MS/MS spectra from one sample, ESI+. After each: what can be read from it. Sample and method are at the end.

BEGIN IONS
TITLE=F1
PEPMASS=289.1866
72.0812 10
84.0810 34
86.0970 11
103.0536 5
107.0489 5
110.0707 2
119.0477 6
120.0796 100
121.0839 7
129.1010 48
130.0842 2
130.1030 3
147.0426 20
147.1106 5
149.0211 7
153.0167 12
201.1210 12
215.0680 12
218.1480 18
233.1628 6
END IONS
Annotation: Fragments with one fitting formula: 86.0970 C5H12N+, 84.0810 C5H10N+, 72.0812 C4H10N+. Often a marker: 84.0810 (lysine or pipecolate immonium); isomers are possible. Candidate ion formulas, none certain: C12H25N4O4+, score 0.19. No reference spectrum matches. Retention 2.8 min.

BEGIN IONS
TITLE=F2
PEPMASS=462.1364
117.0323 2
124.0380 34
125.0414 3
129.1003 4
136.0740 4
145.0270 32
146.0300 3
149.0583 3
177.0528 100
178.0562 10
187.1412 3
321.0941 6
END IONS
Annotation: No confident formula. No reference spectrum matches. Retention 2.8 min.

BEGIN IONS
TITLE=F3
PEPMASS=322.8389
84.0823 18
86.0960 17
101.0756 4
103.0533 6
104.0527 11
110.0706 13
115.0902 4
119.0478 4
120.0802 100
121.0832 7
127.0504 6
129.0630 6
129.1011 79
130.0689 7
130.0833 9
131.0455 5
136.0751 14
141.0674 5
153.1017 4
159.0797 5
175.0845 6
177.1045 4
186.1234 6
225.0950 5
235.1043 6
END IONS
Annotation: Fragments with one fitting formula: 110.0706 C5H8N3+, 86.0960 C5H12N+. Often a marker: 86.0960 (leucine or isoleucine immonium); isomers are possible. No confident formula. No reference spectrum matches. Retention 2.8 min.

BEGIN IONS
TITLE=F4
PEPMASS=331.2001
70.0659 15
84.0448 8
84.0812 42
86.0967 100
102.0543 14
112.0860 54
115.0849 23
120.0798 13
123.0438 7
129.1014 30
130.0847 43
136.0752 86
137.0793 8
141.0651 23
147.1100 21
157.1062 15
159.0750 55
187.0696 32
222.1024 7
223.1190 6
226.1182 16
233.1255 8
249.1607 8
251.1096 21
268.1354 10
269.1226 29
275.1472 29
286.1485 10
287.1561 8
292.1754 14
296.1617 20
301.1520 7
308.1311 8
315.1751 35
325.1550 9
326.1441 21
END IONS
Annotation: Precursor loses H2O + NH3 to 296.1617. Fragments with one fitting formula: 141.0651 C6H9N2O2+, 102.0543 C4H8NO2+, 86.0967 C5H12N+, 84.0812 C5H10N+, 84.0448 C4H6NO+, 70.0659 C4H8N+. Often a marker: 86.0967 (leucine or isoleucine immonium), 84.0812 (lysine or pipecolate immonium); isomers are possible. No confident formula. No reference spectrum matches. Retention 2.8 min.

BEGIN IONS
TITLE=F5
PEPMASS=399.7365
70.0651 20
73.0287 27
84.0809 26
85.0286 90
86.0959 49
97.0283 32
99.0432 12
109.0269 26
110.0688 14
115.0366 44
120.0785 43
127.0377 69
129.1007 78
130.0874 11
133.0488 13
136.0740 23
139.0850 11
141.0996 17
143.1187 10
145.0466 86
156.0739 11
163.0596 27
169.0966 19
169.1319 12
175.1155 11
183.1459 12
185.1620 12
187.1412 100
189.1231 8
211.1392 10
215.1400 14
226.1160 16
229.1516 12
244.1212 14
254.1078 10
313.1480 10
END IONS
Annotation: Fragments with one fitting formula: 143.1187 C7H15N2O+, 86.0959 C5H12N+, 85.0286 C4H5O2+, 84.0809 C5H10N+, 73.0287 C3H5O2+, 70.0651 C4H8N+. Often a marker: 86.0959 (leucine or isoleucine immonium), 84.0809 (lysine or pipecolate immonium), 70.0651 (proline immonium); isomers are possible. No confident formula. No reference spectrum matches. Retention 2.8 min.

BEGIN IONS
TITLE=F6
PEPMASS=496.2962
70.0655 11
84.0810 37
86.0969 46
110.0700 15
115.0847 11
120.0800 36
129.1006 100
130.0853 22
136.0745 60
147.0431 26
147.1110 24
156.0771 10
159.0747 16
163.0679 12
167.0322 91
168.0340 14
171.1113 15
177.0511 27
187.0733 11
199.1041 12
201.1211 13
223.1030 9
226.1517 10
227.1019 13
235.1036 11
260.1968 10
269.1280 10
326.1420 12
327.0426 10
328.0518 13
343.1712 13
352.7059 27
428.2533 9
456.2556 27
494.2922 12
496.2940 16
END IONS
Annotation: Fragments with one fitting formula: 86.0969 C5H12N+, 84.0810 C5H10N+, 70.0655 C4H8N+. Often a marker: 86.0969 (leucine or isoleucine immonium), 84.0810 (lysine or pipecolate immonium); isomers are possible. No confident formula. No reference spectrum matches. Retention 2.8 min.

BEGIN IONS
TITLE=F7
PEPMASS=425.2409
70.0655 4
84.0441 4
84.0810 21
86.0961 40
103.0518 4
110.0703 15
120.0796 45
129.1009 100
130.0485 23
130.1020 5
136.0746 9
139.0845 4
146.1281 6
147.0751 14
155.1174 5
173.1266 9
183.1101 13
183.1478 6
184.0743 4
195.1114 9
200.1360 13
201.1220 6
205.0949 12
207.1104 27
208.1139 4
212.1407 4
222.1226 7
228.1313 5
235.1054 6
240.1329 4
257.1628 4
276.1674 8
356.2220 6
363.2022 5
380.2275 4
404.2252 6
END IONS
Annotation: Fragments with one fitting formula: 147.0751 C5H11N2O3+, 146.1281 C6H16N3O+, 86.0961 C5H12N+, 84.0810 C5H10N+. Often a marker: 84.0810 (lysine or pipecolate immonium); isomers are possible. No confident formula. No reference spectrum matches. Retention 2.9 min.

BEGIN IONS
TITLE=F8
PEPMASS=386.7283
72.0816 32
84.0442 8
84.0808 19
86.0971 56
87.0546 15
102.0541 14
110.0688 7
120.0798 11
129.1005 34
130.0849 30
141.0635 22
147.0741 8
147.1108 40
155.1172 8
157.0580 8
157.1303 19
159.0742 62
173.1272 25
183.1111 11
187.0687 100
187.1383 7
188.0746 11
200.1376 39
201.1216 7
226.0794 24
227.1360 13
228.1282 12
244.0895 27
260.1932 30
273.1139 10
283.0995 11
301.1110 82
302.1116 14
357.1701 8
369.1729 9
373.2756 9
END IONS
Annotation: Fragments with one fitting formula: 102.0541 C4H8NO2+, 87.0546 C3H7N2O+, 86.0971 C5H12N+, 84.0808 C5H10N+, 84.0442 C4H6NO+, 72.0816 C4H10N+. Often a marker: 86.0971 (leucine or isoleucine immonium), 84.0808 (lysine or pipecolate immonium); isomers are possible. No confident formula. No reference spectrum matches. Retention 2.9 min.

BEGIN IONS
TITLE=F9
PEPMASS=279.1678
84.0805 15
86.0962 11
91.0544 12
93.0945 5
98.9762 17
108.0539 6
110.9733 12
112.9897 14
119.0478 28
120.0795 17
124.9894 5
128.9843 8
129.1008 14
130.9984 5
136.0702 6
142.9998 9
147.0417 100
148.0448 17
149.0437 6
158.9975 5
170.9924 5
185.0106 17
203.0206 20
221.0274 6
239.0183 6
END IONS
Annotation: Ion formula probably C15H23N2O3+. A better scan would help confirm this. Some main peaks are unassigned, so the spectrum may be mixed. Retention 2.9 min.

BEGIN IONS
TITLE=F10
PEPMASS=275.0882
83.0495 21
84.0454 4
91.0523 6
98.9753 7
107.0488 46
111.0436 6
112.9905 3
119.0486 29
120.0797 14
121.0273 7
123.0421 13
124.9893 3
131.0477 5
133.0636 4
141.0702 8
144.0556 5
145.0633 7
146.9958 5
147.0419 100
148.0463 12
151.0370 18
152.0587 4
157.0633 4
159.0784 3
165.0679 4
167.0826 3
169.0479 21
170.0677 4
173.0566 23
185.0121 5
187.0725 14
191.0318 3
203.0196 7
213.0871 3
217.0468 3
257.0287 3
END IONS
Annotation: Fragments with one fitting formula: 83.0495 C5H7O+. No confident formula. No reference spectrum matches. Retention 2.9 min.

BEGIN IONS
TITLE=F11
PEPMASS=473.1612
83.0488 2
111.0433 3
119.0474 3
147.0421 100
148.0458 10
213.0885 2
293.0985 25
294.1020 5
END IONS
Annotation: Ion formula probably C21H29O12+. A better scan would help confirm this. Some main peaks are unassigned, so the spectrum may be mixed. Retention 2.9 min.

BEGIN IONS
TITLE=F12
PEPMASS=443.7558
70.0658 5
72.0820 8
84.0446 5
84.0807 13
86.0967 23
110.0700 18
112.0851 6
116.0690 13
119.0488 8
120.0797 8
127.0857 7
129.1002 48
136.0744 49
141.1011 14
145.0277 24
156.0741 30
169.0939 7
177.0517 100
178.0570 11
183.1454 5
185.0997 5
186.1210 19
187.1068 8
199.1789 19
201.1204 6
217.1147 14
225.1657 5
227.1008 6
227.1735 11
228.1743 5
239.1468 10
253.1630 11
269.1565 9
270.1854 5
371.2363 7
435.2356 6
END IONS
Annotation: Fragments with one fitting formula: 86.0967 C5H12N+, 84.0807 C5H10N+. Often a marker: 86.0967 (leucine or isoleucine immonium); isomers are possible. No confident formula. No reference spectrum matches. Retention 2.9 min.

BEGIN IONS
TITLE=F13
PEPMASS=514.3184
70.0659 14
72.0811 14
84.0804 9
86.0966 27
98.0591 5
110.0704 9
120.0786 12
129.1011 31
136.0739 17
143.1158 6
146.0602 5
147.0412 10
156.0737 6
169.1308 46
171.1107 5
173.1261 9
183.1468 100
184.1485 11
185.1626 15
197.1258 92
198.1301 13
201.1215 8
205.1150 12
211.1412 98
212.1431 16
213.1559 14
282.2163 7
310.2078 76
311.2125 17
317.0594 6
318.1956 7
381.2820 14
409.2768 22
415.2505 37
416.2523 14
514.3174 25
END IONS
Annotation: Fragments with one fitting formula: 86.0966 C5H12N+, 84.0804 C5H10N+, 72.0811 C4H10N+, 70.0659 C4H8N+. Often a marker: 86.0966 (leucine or isoleucine immonium); isomers are possible. No confident formula. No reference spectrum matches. Retention 2.9 min.

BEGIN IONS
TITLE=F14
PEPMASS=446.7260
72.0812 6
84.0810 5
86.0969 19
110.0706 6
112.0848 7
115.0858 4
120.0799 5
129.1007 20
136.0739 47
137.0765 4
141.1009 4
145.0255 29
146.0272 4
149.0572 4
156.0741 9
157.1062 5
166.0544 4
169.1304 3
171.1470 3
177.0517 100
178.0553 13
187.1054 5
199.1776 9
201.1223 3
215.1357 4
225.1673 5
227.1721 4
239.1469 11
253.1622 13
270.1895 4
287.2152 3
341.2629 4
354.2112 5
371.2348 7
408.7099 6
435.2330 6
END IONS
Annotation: Fragments with one fitting formula: 110.0706 C5H8N3+, 86.0969 C5H12N+, 72.0812 C4H10N+. Often a marker: 86.0969 (leucine or isoleucine immonium); isomers are possible. No confident formula. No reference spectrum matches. Retention 3.0 min.

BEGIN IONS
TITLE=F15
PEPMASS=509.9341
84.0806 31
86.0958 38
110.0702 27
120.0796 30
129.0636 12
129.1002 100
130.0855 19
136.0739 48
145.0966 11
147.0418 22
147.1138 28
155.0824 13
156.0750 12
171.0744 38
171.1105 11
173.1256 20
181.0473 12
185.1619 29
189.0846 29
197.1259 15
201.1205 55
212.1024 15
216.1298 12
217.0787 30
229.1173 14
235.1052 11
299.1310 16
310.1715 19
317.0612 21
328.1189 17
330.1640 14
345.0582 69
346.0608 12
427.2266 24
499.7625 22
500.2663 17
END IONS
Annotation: Fragments with one fitting formula: 145.0966 C6H13N2O2+, 86.0958 C5H12N+, 84.0806 C5H10N+. Often a marker: 86.0958 (leucine or isoleucine immonium), 84.0806 (lysine or pipecolate immonium); isomers are possible. No confident formula. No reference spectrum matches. Retention 3.0 min.

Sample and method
Sample origin: Solanum tuberosum
Acquired on: maXis
Preparation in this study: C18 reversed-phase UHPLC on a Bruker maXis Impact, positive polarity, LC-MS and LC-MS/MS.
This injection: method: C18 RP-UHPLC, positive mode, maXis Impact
Study: Food potato 2018
MassIVE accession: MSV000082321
